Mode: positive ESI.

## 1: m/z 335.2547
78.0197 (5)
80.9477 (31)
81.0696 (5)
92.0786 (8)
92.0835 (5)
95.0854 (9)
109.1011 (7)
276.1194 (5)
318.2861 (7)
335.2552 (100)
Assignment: Low-mass fragments fit 109.1011 C8H13+, 95.0854 C7H11+, 81.0696 C6H9+. Retention 991 s.

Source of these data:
Organism or sample type: Homo sapiens
Material: serum (reference material SRM 971)
Method: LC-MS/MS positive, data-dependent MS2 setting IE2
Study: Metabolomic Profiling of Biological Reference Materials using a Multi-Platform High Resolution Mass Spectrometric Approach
Keywords: Metabolomics, Biofluid
